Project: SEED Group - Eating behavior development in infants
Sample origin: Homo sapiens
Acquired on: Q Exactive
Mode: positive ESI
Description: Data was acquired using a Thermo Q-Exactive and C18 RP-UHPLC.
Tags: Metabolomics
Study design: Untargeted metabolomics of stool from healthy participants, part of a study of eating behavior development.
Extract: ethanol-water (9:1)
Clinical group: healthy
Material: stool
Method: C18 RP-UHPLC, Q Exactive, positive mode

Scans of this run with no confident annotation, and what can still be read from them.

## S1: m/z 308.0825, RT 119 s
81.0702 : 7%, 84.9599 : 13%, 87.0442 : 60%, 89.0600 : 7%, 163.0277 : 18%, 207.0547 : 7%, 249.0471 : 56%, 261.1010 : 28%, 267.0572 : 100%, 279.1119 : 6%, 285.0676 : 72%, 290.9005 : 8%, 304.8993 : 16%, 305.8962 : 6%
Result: Low-mass fragments fit 89.0600 C4H9O2+, 87.0442 C4H7O2+, 81.0702 C6H9+.

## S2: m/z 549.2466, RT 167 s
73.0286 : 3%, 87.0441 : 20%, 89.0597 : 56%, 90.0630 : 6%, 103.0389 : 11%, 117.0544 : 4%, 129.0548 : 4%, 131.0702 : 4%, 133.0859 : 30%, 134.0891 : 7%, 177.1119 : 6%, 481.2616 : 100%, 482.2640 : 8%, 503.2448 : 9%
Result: Low-mass fragments fit 103.0389 C4H7O3+, 89.0597 C4H9O2+, 87.0441 C4H7O2+.

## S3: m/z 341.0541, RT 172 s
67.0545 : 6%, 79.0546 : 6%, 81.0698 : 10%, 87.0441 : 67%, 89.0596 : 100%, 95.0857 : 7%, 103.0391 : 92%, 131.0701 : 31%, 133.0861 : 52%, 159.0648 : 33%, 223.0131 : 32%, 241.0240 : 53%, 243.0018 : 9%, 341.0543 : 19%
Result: Formula candidates: C12H13N4O6S+ (score 0.38, explains 93%). Low-mass fragments fit 103.0391 C4H7O3+, 95.0857 C7H11+, 89.0596 C4H9O2+, 87.0441 C4H7O2+, 81.0698 C6H9+, 79.0546 C6H7+, 67.0545 C5H7+.

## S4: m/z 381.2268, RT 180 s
73.0286 : 12% C3H5O2+, 81.0701 : 13% C6H9+, 86.0600 : 12%, 87.0440 : 30% C4H7O2+, 89.0597 : 100%, 93.0698 : 11% C7H9+, 95.0854 : 11% C7H11+, 133.0860 : 38%, 308.9587 : 14%, 315.1559 : 12%, 336.1617 : 11%, 345.2061 : 17% C21H29O4+ (2 H2O lost), 350.2021 : 11%, 363.2183 : 27%
Result: Ion formula probably C21H33O6+. Estimated probability 0.85.

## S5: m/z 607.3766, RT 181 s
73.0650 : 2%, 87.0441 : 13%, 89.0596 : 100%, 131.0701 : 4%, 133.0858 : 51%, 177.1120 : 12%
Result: Low-mass fragments fit 89.0596 C4H9O2+, 87.0441 C4H7O2+.

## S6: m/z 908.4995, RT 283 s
79.0544 : 72% C6H7+, 81.0336 : 76% C5H5O+, 81.0700 : 57% C6H9+, 91.0541 : 64% C7H7+, 93.0699 : 100% C7H9+, 95.0491 : 66% C6H7O+, 105.0699 : 86% C8H9+, 107.0854 : 87% C8H11+, 109.1011 : 49% C8H13+, 117.0696 : 53% C9H9+, 119.0854 : 60% C9H11+, 131.0854 : 76% C10H11+, 279.1223 : 56% C15H19O5+, 297.1325 : 93% C15H21O6+
Result: Ion formula probably C47H74NO16+. Estimated probability 0.89.

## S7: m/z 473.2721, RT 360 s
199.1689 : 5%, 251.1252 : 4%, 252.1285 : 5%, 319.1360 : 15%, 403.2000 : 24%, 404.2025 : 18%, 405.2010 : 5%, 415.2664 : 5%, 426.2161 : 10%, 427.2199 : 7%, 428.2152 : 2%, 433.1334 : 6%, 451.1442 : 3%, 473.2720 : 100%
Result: Composition C22H42NaO9+; not identified further. This scan alone may not settle the call.

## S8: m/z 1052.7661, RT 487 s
57.0703 : 20% C4H9+, 69.0702 : 4% C5H9+, 71.0858 : 22% C5H11+, 73.0650 : 12% C4H9O+, 83.0857 : 4% C6H11+, 85.1012 : 16% C6H13+, 87.0441 : 24% C4H7O2+, 89.0597 : 100% C4H9O2+, 97.1011 : 7% C7H13+, 117.0909 : 12% C6H13O2+, 131.0704 : 5% C6H11O3+, 133.0858 : 46%, 177.1120 : 13% C8H17O4+, 447.3463 : 5% C28H47O4+
Result: Tentatively CCCCCCCCCCCCCCCCOCCOCCOCCOCCOCCOCCOCCOCCOCCOCCOCCOCCOCCOCCOCCOCCOCCOCCO or a related isomer (C52H106O19, [M+NH4]+). Likely class: Organooxygen compounds. Estimated probability 0.65.
Candidates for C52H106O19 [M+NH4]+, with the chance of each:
- CCCCCCCCCCCCCCCCOCCOCCOCCOCCOCCOCCOCCOCCOCCOCCOCCOCCOCCOCCOCCOCCOCCOCCO (65%)
- something else (35%)

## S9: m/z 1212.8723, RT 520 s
57.0703 : 20% C4H9+, 69.0701 : 4%, 71.0858 : 19% C5H11+, 73.0650 : 12% C4H9O+, 83.0856 : 5% C6H11+, 85.1012 : 15% C6H13+, 87.0441 : 25% C4H7O2+, 89.0597 : 100% C4H9O2+, 97.1011 : 6% C7H13+, 117.0909 : 10% C6H13O2+, 131.0704 : 5% C6H11O3+, 133.0858 : 42%, 177.1120 : 11% C8H17O4+, 447.3465 : 6% C28H47O4+
Result: Tentatively CCCCCCCCCCCCCCCCCCOCCOCCOCCOCCOCCOCCOCCOCCOCCOCCOCCOCCOCCOCCOCCOCCOCCOCCOCCOCCOCCO or a related isomer (C60H122O22, [M+NH4]+). Estimated probability 0.51.
Candidates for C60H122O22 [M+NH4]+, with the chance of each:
- CCCCCCCCCCCCCCCCCCOCCOCCOCCOCCOCCOCCOCCOCCOCCOCCOCCOCCOCCOCCOCCOCCOCCOCCOCCOCCOCCO (42%)
- something else (58%)

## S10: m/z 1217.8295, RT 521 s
67.0547 : 58% C5H7+, 79.0543 : 62% C6H7+, 81.0699 : 64% C6H9+, 87.0442 : 46% C4H7O2+, 89.0599 : 75% C4H9O2+, 91.0543 : 100% C7H7+, 93.0699 : 78% C7H9+, 95.0853 : 71% C7H11+, 105.0698 : 43% C8H9+, 117.0698 : 50% C9H9+, 119.0854 : 52% C9H11+, 121.1010 : 43% C9H13+, 131.0853 : 69% C10H11+, 145.1006 : 43% C11H13+
Result: C60H122NaO22+; most likely C60H122O22 as [M+Na]+. No structure assigned. This ion alone may not settle the call. Estimated probability 0.75.

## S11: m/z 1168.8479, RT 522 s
57.0703 : 20% C4H9+, 69.0702 : 4%, 71.0857 : 21% C5H11+, 73.0650 : 12% C4H9O+, 83.0855 : 5% C6H11+, 85.1012 : 15% C6H13+, 87.0441 : 25% C4H7O2+, 89.0597 : 100% C4H9O2+, 97.1010 : 6% C7H13+, 117.0909 : 11% C6H13O2+, 131.0705 : 4% C6H11O3+, 133.0858 : 48%, 177.1120 : 12% C8H17O4+, 447.3466 : 6% C28H47O4+
Result: Tentatively CCCCCCCCCCCCCCCCCCOCCOCCOCCOCCOCCOCCOCCOCCOCCOCCOCCOCCOCCOCCOCCOCCOCCOCCOCCOCCO or a related isomer (C58H118O21, [M+NH4]+). Estimated probability 0.51.
Candidates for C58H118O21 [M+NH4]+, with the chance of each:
- CCCCCCCCCCCCCCCCCCOCCOCCOCCOCCOCCOCCOCCOCCOCCOCCOCCOCCOCCOCCOCCOCCOCCOCCOCCOCCO (51%)
- something else (49%)

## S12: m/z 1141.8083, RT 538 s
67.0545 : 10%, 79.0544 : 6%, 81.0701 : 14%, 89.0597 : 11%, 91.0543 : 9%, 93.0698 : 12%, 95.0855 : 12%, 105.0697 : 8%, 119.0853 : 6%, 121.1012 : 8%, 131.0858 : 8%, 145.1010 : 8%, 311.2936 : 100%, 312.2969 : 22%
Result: Low-mass fragments fit 145.1010 C11H13+, 131.0858 C10H11+, 121.1012 C9H13+, 119.0853 C9H11+, 105.0697 C8H9+, 95.0855 C7H11+, 93.0698 C7H9+, 91.0543 C7H7+, 89.0597 C4H9O2+, 81.0701 C6H9+, 79.0544 C6H7+, 67.0545 C5H7+.

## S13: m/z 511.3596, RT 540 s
57.0702 : 2% C4H9+, 59.0497 : 1% C3H7O+, 67.0939 : 1%, 69.0699 : 1% C5H9+, 85.0284 : 6% C4H5O2+, 85.1004 : 1% C6H13+, 89.0596 : 12%, 90.0630 : 2%, 95.0856 : 1% C7H11+, 133.0860 : 2%, 176.9405 : 1%, 186.2131 : 1%, 447.3429 : 2% C26H48NaO4+ (CH2O2 + H2O lost), 511.3591 : 100% C27H52NaO7+ precursor
Result: Ion formula probably C27H52NaO7+. This ion alone may not settle the call. Estimated probability 0.73.

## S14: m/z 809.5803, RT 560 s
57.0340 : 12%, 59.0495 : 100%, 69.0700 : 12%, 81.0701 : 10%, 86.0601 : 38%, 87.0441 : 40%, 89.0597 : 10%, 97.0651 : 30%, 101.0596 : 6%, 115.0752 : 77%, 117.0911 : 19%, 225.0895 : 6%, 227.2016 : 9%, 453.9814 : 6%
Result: Low-mass fragments fit 117.0911 C6H13O2+, 115.0752 C6H11O2+, 101.0596 C5H9O2+, 97.0651 C6H9O+, 89.0597 C4H9O2+, 87.0441 C4H7O2+, 86.0601 C4H8NO+, 81.0701 C6H9+, 69.0700 C5H9+, 59.0495 C3H7O+, 57.0340 C3H5O+.
